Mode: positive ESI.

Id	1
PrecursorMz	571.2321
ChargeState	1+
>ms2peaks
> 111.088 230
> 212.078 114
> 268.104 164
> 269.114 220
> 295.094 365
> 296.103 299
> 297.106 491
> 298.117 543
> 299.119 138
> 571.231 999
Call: Unassigned. Eluted at 1723 s.

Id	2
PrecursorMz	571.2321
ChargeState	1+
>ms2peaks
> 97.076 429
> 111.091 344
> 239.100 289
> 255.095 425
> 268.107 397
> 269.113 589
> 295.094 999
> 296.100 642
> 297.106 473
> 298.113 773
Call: Low-mass fragments fit 111.091 C6H11N2+, 97.076 C5H9N2+. Eluted at 1723 s.

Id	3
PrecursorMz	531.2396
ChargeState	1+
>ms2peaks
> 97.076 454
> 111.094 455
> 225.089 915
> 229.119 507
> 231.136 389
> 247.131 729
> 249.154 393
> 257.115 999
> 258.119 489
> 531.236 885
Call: Low-mass fragments fit 97.076 C5H9N2+. Eluted at 1723 s.

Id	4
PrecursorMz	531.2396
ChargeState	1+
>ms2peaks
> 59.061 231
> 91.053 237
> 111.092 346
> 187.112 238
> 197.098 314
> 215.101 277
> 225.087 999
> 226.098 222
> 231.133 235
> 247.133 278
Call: Low-mass fragments fit 111.092 C6H11N2+, 59.061 C2H7N2+. Eluted at 1724 s.

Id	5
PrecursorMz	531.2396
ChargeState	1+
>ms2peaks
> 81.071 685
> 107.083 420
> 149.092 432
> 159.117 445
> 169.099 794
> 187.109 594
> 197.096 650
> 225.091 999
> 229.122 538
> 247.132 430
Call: Low-mass fragments fit 159.117 C12H15+, 81.071 C6H9+. Eluted at 1724 s.

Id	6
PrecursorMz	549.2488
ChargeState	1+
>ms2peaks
> 187.111 390 (C13H15O+)
> 197.094 218 (C14H13O+)
> 213.090 162 (C14H13O2+)
> 215.105 999 (C14H15O2+)
> 225.090 664 (C15H13O2+)
> 226.096 245
> 243.100 483 (C15H15O3+)
> 247.131 530 (C15H19O3+)
> 257.116 392 (C16H17O3+)
> 258.123 266 (C16H18O3+•)
Call: Ion formula probably C32H37O8+. Eluted at 1725 s.

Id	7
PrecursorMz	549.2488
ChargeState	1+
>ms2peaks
> 159.115 257
> 169.101 326 (C13H13+)
> 187.110 641 (C13H15O+)
> 197.094 448 (C14H13O+)
> 213.092 166
> 215.104 999 (C14H15O2+)
> 225.089 699 (C15H13O2+)
> 226.097 318 (C15H14O2+•)
> 243.100 280 (C15H15O3+)
> 247.130 394 (C15H19O3+)
Call: Ion formula probably C32H37O8+. Eluted at 1725 s.

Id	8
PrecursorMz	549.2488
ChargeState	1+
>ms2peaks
> 155.083 209
> 159.115 560 (C12H15+)
> 167.083 212
> 169.100 589 (C13H13+)
> 187.111 999 (C13H15O+)
> 197.095 656 (C14H13O+)
> 198.099 233
> 215.105 906 (C14H15O2+)
> 225.090 614 (C15H13O2+)
> 226.095 276
Call: Ion formula probably C32H37O8+. Eluted at 1726 s.

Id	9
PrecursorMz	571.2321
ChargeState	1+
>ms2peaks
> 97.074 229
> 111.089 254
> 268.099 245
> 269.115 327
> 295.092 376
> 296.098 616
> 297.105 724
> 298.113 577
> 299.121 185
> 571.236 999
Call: Unassigned. Eluted at 1726 s.

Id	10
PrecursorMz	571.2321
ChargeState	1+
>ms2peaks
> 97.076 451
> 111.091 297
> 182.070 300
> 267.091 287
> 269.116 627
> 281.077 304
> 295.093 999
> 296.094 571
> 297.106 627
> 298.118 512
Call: Low-mass fragments fit 111.091 C6H11N2+, 97.076 C5H9N2+. Eluted at 1727 s.

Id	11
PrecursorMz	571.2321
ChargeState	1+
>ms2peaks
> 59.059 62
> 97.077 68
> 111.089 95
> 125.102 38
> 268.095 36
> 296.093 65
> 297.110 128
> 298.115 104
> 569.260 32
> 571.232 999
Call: Low-mass fragments fit 97.077 C5H9N2+, 59.059 C2H7N2+. Eluted at 1728 s.

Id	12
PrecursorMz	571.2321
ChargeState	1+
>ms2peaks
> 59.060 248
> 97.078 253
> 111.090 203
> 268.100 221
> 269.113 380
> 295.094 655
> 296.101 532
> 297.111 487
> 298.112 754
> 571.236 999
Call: Low-mass fragments fit 59.060 C2H7N2+. Eluted at 1728 s.

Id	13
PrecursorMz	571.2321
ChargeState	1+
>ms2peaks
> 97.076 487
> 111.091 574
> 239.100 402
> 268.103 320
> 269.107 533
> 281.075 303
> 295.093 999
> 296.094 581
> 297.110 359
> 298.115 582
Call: Low-mass fragments fit 111.091 C6H11N2+, 97.076 C5H9N2+. Eluted at 1728 s.

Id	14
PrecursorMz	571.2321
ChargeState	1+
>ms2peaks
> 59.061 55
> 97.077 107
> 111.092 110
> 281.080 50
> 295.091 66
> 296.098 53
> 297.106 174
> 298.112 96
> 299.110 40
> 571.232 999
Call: Low-mass fragments fit 111.092 C6H11N2+, 59.061 C2H7N2+. Eluted at 1729 s.

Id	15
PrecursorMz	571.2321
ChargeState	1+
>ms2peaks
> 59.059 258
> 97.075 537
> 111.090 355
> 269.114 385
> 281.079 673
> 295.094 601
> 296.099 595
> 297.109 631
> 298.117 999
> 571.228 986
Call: Low-mass fragments fit 97.075 C5H9N2+, 59.059 C2H7N2+. Eluted at 1730 s.

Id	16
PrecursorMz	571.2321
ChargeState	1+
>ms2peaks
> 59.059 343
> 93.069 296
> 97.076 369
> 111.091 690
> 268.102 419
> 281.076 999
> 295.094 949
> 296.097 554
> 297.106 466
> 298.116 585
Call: Low-mass fragments fit 111.091 C6H11N2+, 97.076 C5H9N2+, 93.069 C7H9+, 59.059 C2H7N2+. Eluted at 1730 s.

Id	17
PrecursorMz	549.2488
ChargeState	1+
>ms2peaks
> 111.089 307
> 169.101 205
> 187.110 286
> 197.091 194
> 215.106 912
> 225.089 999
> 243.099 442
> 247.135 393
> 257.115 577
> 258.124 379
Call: Low-mass fragments fit 169.101 C13H13+. Eluted at 1734 s.

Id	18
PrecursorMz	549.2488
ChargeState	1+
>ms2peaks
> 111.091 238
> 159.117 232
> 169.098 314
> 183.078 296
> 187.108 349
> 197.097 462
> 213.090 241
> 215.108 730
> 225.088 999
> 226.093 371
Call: Low-mass fragments fit 111.091 C6H11N2+. Eluted at 1734 s.

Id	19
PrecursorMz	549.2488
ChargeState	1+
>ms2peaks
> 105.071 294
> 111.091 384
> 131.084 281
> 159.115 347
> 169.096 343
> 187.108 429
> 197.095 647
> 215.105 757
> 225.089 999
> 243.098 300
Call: Ion formula probably C32H37O8+. Eluted at 1735 s.

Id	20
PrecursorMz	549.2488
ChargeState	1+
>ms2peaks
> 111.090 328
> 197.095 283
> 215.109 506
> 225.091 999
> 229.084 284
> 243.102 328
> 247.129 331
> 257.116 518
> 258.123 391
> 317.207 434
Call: Unassigned. Eluted at 1737 s.

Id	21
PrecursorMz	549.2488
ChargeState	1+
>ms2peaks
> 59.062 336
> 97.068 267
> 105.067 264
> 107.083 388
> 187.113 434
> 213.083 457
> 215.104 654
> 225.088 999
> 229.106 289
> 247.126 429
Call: No annotation. Eluted at 1737 s.

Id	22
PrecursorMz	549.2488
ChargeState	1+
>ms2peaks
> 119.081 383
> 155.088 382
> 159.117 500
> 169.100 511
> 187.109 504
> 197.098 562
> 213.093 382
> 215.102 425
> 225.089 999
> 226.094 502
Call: Low-mass fragments fit 169.100 C13H13+, 159.117 C12H15+. Eluted at 1738 s.

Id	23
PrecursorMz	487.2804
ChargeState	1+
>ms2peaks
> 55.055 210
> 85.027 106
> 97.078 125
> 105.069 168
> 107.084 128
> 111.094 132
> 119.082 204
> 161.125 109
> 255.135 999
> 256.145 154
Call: Low-mass fragments fit 105.069 C8H9+, 55.055 C4H7+. Eluted at 1755 s.

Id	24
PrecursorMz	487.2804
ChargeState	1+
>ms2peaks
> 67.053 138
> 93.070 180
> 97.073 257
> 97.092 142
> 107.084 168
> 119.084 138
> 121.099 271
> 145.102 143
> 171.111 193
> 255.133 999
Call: Low-mass fragments fit 93.070 C7H9+. Eluted at 1757 s.

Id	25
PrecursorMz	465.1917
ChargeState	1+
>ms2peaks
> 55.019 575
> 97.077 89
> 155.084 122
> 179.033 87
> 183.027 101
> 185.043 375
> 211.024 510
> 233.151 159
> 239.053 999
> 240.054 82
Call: Unknown. Eluted at 1765 s.

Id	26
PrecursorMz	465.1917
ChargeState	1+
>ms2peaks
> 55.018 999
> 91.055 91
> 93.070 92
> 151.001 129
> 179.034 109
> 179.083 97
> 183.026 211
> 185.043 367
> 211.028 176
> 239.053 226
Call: Low-mass fragments fit 93.070 C7H9+, 55.018 C3H3O+. Eluted at 1766 s.

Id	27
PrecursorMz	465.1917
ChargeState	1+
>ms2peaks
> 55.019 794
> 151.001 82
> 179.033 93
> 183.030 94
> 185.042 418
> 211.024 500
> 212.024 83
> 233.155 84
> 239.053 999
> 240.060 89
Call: Low-mass fragments fit 55.019 C3H3O+. Eluted at 1767 s.

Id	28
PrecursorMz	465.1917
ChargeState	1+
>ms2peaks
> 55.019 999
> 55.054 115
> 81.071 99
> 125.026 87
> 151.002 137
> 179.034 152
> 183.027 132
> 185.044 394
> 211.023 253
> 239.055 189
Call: Low-mass fragments fit 81.071 C6H9+, 55.054 C4H7+, 55.019 C3H3O+. Eluted at 1767 s.

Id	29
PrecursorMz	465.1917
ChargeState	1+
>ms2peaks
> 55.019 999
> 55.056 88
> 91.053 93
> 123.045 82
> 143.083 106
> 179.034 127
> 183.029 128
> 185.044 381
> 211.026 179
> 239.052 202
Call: Low-mass fragments fit 55.019 C3H3O+. Eluted at 1769 s.

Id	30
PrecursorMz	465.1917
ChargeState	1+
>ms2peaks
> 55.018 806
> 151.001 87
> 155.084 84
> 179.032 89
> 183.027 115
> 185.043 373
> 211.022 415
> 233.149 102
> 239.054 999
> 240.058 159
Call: Low-mass fragments fit 55.018 C3H3O+. Eluted at 1770 s.

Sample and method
Organism: Sarcandra hainanensis
Acquired on: 6520B Q-TOF LC/MS
Preparation in this study: Plant extract analysed by UPLC-MS/MS on an Agilent 6520B Q-TOF in positive mode, with separate acquisitions for precursor ranges 200-400, 400-600 and 600-1000.
Run details: material: plant extract
Dataset: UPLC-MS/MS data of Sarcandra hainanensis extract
